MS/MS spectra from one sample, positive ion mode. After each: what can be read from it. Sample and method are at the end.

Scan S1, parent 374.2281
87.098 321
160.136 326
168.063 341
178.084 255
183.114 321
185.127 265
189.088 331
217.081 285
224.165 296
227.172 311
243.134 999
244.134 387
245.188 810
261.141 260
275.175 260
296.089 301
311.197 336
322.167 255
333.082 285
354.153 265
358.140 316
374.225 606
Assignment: Formula candidates: C17H32N3O6+ (63% of fragment height). RT 167 s.

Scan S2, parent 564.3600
86.099 38
89.062 71
129.107 38
131.068 36
133.086 114 C6H13O3+ from *CCOCCOCCO
175.094 32
177.112 32 C8H17O4+ from *CCOCCOCCOCCO
180.078 35
185.169 33
211.147 36 C16H19+
213.104 34
221.134 85
272.123 44
277.099 32
307.153 57 C17H23O5+
353.219 35
369.140 33
425.667 36
547.331 374 C24H51O13+
548.324 42 C23H50NO13+
549.325 36
564.356 999 C24H54NO13+ (precursor)
Assignment: [M+NH4]+ of C24H50O13, probably dodecaethylene glycol, OCCOCCOCCOCCOCCOCCOCCOCCOCCOCCOCCOCCO. Confidence 0.83. RT 172 s.
Candidates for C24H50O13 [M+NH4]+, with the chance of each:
- 83% dodecaethylene glycol, OCCOCCOCCOCCOCCOCCOCCOCCOCCOCCOCCOCCO
- 17% not listed

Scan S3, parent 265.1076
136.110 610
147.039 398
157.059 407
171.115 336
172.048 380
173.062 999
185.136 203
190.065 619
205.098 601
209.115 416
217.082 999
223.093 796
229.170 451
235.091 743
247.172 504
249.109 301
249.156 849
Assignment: Composition C14H17O5+; not identified further. This scan alone may not settle the call. Some main peaks are unassigned, so the spectrum may be mixed. RT 185 s.

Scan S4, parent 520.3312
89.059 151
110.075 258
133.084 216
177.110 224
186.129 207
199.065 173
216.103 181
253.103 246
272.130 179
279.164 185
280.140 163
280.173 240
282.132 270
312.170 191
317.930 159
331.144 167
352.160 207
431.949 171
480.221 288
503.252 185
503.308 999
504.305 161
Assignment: Fragments with one fitting formula: 89.059 C4H9O2+. Commonly read as 89.059 (polyethylene glycol unit), though other structures fit. RT 168 s.

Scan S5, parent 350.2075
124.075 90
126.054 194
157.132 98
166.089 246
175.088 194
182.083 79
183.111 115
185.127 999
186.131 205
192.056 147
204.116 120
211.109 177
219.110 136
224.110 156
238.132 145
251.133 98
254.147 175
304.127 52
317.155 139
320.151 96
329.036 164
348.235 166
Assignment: Composition C18H28N3O4+; not identified further. This scan alone may not settle the call. RT 168 s.

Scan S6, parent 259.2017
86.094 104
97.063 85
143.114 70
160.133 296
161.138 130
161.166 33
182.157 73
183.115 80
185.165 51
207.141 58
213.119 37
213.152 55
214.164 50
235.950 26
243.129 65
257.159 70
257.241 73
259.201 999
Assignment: Composition C13H27N2O3+; not identified further. This scan alone may not settle the call. RT 183 s.

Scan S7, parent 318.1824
117.074 80
120.081 68 C8H10N+
130.066 67 C9H8N+
132.083 134
133.071 61
144.082 129 C10H10N+
147.117 82 C11H15+
159.091 344 C10H11N2+
175.113 87
178.056 83
188.067 69
191.062 79
239.110 79
249.116 99
263.054 93
265.139 110
273.160 100 C16H21N2O2+
293.131 79
299.139 79
301.152 999 C17H21N2O3+
302.151 366 C16H20N3O3+
318.179 789 C17H24N3O3+ (precursor)
Assignment: Best ion formula, uncertain: C17H24N3O3+. Confidence 0.58. RT 170 s.
Candidates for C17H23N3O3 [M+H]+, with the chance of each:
- 16% tryptophylisoleucine, CCC(C)C(NC(=O)C(N)Cc1c[nH]c2ccccc12)C(=O)O
- 10% CC(C)CC(NC(=O)C(N)Cc1c[nH]c2ccccc12)C(=O)O
- 74% not listed

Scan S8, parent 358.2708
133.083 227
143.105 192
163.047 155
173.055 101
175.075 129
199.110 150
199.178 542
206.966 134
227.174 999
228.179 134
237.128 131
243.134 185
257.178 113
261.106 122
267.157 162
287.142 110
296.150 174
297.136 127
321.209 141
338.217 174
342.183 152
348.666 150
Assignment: Best ion formula, uncertain: C18H36N3O4+. This scan alone may not settle the call. RT 176 s.

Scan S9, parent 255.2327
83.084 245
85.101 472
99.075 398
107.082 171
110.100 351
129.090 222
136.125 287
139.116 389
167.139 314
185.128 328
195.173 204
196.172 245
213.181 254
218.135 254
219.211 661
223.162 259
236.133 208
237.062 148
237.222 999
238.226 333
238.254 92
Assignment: Ion C16H31O2+, likely [M+H]+ of C16H30O2; structure open. RT 172 s.

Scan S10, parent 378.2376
89.059 117
129.067 131 C5H9N2O2+
129.107 123
166.087 258 C9H12NO2+
178.095 176
183.146 139
185.168 331
194.117 131 C11H16NO2+
205.090 133
210.127 131
213.160 999 C11H21N2O2+
214.165 155
217.129 147
225.083 103
233.166 111 C14H21N2O+
246.143 129 C10H20N3O4+
247.141 218
319.155 105
319.200 139 C18H27N2O3+
359.294 111
376.231 230
378.240 706 C20H32N3O4+ (precursor)
Assignment: Best ion formula, uncertain: C20H32N3O4+. Confidence 0.63. RT 181 s.
Candidates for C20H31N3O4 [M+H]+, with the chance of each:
- 6% Val-Ile-Phe, CCC(C)C(NC(=O)C(N)C(C)C)C(=O)NC(Cc1ccccc1)C(=O)O
- 5% CCCCCC(=O)NC(CCCN)C(=O)NC(Cc1ccccc1)C(=O)O (in silico)
- 89% not listed

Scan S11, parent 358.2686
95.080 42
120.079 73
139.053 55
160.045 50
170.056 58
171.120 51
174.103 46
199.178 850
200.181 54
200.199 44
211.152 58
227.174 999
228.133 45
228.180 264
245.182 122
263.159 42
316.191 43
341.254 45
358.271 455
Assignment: Composition C18H36N3O4+; not identified further. This scan alone may not settle the call. RT 182 s.

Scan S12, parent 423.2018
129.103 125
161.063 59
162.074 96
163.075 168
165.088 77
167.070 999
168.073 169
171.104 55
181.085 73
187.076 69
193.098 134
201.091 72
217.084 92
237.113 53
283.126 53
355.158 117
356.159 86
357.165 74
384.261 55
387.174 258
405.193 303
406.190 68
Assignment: Losses from the precursor: H2O to 405.193. Fragments with one fitting formula: 129.103 C6H13N2O+. RT 180 s.

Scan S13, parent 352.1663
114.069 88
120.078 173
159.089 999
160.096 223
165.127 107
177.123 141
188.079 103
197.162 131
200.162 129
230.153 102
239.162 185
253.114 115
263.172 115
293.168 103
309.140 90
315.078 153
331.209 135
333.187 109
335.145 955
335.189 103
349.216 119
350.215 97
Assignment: [M+H]+ of C20H21N3O3; a weak lead is Trp-Phe, NC(Cc1c[nH]c2ccccc12)C(=O)NC(Cc1ccccc1)C(=O)O or something close to it. RT 181 s.

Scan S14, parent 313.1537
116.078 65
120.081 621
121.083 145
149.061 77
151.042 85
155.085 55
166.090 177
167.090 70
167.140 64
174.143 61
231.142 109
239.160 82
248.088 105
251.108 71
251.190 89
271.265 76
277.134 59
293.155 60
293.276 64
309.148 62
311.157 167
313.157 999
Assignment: Ion C18H21N2O3+, likely [M+H]+ of C18H20N2O3; structure open. RT 168 s.

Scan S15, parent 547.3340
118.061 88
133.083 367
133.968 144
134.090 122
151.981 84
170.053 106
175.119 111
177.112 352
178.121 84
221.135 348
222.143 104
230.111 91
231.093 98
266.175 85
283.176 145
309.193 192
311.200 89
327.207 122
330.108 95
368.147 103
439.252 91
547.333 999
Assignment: Composition C24H51O13+; not identified further. This scan alone may not settle the call. RT 170 s.

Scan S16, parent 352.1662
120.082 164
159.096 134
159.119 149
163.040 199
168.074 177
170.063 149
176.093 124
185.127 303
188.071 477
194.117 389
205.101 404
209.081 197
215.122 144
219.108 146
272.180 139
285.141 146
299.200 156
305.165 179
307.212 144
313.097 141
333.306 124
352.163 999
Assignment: Best ion formula, uncertain: C20H22N3O3+. This scan alone may not settle the call. RT 174 s.

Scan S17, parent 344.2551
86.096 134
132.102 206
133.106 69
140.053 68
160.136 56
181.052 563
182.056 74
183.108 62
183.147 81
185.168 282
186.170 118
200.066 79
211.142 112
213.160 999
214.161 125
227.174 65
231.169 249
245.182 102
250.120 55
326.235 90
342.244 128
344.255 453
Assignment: Fragments with one fitting formula: 86.096 C5H12N+. RT 167 s.

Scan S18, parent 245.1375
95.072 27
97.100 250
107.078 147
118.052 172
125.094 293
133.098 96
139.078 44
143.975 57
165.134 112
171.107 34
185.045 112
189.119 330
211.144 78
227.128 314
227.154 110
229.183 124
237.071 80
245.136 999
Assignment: Best ion formula, uncertain: C12H21O5+. RT 179 s.

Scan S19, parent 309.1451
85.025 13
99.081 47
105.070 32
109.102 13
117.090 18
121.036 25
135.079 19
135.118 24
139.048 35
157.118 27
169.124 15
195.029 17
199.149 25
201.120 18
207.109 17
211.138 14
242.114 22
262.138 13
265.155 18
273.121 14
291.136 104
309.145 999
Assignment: Formula candidates: C15H21N2O5+ (70% of fragment height). Losses from the precursor: H2O to 291.136, CO2 to 265.155. Fragments with one fitting formula: 135.118 C10H15+, 109.102 C8H13+, 105.070 C8H9+. RT 177 s.

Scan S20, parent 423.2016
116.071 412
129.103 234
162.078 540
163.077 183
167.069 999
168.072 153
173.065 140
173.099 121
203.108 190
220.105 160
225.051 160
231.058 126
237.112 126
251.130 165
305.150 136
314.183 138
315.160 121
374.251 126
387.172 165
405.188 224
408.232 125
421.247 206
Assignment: Fragments with one fitting formula: 129.103 C6H13N2O+, 116.071 C5H10NO2+. RT 177 s.

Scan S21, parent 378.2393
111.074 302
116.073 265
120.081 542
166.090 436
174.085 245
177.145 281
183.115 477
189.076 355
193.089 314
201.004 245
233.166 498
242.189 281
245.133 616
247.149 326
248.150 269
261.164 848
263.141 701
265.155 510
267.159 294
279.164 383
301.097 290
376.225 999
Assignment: Formula candidates: C18H37NO5P+ (79% of fragment height). Fragments with one fitting formula: 120.081 C8H10N+. Commonly read as 120.081 (phenylalanine immonium), though other structures fit. RT 178 s.

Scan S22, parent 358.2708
107.071 41 C4H11O3+
133.084 44
163.072 74 C5H11N2O4+
163.114 41
167.072 41
199.181 656 C11H23N2O+
200.182 86
227.173 999 C12H23N2O2+
228.173 63 C16H22N+
241.128 63
245.185 145 C12H25N2O3+
358.271 299 C18H36N3O4+ (precursor)
Assignment: Ion C18H36N3O4+, likely [M+H]+ of C18H35N3O4; structure open. This scan alone may not settle the call. Confidence 0.74. RT 183 s.
Candidates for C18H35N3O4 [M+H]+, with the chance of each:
- 7% Leu-leu-leu, CC(C)CC(N)C(=O)NC(CC(C)C)C(=O)NC(CC(C)C)C(=O)O
- 5% Leu-Ile-Ile, CCC(C)C(NC(=O)C(NC(=O)C(N)CC(C)C)C(C)CC)C(=O)O
- 4% Ile-Ile-Ile, CCC(C)C(N)C(=O)NC(C(=O)NC(C(=O)O)C(C)CC)C(C)CC
- 3% Ile-Leu-Ile, CCC(C)C(N)C(=O)NC(CC(C)C)C(=O)NC(C(=O)O)C(C)CC
- 3% Ile-Ile-Leu, CCC(C)C(N)C(=O)NC(C(=O)NC(CC(C)C)C(=O)O)C(C)CC
- 78% not listed

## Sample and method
Source: Homo sapiens
Acquired on: maXis
Preparation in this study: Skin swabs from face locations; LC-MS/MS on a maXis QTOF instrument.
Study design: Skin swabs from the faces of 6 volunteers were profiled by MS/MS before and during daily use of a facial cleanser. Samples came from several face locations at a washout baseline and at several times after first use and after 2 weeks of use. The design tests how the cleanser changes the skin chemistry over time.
Run details: time: day 14, 0 hours after use; material: facial skin swab; treatment: Colgate facial cleanser
Data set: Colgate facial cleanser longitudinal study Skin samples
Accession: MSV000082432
